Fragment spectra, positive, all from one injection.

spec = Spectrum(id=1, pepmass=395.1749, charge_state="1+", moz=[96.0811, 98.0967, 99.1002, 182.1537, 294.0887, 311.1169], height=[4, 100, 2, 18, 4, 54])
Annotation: Low-mass fragments fit 98.0967 C6H12N+. Formula: undetermined. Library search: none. Elutes at 252 s.

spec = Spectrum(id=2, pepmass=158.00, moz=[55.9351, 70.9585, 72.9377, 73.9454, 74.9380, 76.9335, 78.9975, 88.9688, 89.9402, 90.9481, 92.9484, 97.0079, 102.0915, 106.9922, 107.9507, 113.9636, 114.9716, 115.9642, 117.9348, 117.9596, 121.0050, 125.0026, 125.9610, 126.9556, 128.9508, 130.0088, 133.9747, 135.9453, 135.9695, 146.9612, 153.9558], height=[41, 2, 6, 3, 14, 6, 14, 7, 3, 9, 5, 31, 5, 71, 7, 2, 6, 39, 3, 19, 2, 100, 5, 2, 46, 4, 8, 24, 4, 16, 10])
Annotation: Likely inorganic or metal-containing ion. Confidence 0.80. Elutes at 253 s.

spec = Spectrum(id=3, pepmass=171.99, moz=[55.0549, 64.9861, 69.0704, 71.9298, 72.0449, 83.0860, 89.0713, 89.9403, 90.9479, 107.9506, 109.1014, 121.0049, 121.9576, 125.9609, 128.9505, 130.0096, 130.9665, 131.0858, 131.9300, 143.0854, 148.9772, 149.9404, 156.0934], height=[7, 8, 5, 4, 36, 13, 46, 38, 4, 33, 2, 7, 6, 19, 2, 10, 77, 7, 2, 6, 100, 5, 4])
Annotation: Likely inorganic or metal-containing ion. Confidence 0.80. Elutes at 253 s.

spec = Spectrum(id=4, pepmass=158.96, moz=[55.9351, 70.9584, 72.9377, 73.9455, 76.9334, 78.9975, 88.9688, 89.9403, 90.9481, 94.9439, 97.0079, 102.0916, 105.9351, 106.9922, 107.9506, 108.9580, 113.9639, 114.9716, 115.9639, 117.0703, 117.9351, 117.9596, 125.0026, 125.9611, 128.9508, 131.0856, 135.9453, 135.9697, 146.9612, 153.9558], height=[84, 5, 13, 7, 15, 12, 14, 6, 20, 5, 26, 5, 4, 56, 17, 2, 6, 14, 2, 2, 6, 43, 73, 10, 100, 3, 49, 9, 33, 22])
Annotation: Likely inorganic or metal-containing ion. Confidence 0.80. Elutes at 255 s.

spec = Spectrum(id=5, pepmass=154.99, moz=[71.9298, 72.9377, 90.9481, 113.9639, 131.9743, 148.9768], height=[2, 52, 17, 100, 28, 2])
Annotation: Likely inorganic or metal-containing ion. Confidence 0.80. Elutes at 255 s.

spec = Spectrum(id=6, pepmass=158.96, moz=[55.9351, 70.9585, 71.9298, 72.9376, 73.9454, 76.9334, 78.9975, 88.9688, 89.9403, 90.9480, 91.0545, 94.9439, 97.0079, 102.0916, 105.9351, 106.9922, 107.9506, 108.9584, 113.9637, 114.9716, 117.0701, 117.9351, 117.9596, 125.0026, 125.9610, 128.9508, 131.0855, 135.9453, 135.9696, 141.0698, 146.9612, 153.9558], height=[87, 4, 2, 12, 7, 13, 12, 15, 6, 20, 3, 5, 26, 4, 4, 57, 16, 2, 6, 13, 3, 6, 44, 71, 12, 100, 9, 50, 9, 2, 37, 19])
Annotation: Likely inorganic or metal-containing ion. Confidence 0.80. Elutes at 258 s.

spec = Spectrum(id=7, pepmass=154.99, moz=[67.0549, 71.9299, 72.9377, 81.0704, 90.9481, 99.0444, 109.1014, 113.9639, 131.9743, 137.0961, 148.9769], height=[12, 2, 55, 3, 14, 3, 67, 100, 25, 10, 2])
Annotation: Reads as iron adduct ion (FeC4H7N2O+). Confidence 0.96. Elutes at 259 s.

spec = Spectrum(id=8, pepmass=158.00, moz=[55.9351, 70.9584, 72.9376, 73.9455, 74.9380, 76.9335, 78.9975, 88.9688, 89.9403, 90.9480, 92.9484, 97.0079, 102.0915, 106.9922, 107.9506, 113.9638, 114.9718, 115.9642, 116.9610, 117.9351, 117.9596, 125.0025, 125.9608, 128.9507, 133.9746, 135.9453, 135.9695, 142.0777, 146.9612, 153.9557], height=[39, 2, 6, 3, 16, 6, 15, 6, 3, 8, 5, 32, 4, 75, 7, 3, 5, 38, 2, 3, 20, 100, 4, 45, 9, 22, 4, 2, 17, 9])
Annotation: Likely inorganic or metal-containing ion. Confidence 0.80. Elutes at 260 s.

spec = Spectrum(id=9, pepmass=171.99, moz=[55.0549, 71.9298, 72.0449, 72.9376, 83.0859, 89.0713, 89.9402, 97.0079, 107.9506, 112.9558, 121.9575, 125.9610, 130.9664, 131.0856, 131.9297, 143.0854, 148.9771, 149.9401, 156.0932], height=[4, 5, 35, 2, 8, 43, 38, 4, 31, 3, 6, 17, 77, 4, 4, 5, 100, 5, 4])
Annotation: Likely inorganic or metal-containing ion. Confidence 0.80. Elutes at 261 s.

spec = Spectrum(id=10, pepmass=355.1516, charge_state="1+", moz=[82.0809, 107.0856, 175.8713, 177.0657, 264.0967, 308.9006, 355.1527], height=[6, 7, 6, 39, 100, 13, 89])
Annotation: Low-mass fragments fit 107.0856 C8H11+. Formula: undetermined. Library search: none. Elutes at 261 s.

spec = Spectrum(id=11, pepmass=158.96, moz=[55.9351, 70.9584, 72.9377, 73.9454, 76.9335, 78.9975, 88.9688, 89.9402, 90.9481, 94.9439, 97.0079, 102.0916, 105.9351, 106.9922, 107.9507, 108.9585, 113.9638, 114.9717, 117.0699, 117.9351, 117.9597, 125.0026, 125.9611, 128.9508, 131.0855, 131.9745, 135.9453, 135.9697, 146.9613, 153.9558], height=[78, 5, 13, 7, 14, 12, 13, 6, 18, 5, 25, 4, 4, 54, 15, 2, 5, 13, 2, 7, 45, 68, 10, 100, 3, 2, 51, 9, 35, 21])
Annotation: Likely inorganic or metal-containing ion. Confidence 0.80. Elutes at 262 s.

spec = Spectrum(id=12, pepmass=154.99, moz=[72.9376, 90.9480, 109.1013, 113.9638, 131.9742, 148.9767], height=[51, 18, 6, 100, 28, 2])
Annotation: Likely inorganic or metal-containing ion. Confidence 0.80. Elutes at 262 s.

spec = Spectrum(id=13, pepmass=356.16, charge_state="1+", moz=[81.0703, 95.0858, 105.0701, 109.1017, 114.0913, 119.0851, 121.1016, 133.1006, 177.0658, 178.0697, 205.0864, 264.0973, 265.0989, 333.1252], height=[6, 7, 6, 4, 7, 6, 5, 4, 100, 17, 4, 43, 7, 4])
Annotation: Low-mass fragments fit 119.0851 C9H11+, 114.0913 C6H12NO+, 105.0701 C8H9+, 95.0858 C7H11+, 81.0703 C6H9+. Formula: undetermined. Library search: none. Elutes at 262 s.

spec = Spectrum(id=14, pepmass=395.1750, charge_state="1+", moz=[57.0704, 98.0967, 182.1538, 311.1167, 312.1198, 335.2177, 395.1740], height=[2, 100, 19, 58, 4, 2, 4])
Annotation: Low-mass fragments fit 98.0967 C6H12N+. Formula: undetermined. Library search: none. Elutes at 263 s.

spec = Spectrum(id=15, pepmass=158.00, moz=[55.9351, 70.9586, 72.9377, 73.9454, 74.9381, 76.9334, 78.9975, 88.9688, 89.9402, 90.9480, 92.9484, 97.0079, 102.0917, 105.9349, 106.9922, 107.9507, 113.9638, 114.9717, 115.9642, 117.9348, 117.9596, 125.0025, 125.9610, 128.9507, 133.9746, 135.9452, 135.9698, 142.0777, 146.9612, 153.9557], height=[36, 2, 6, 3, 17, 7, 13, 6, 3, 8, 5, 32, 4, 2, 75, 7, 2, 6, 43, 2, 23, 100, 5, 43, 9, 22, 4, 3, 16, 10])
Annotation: Likely inorganic or metal-containing ion. Confidence 0.80. Elutes at 263 s.

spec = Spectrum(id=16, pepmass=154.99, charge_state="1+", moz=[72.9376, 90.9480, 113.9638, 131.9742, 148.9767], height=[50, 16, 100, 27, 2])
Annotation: Likely inorganic or metal-containing ion. Confidence 0.80. Elutes at 266 s.

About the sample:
Organism: Euphorbiaceae
Acquired on: Q-Exactive Plus
Preparation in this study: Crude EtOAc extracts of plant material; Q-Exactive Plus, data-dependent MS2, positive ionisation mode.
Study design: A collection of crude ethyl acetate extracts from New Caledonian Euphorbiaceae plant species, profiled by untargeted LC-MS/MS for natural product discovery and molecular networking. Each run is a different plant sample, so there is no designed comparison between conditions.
Extract: ethyl acetate
Method: Q-Exactive Plus, ddMS2, positive mode
Material: plant crude extract
Setting: New Caledonia
Study: New Caledonian Euphorbiaceae part1
Keywords: euphorbiaceae, new-caledonia
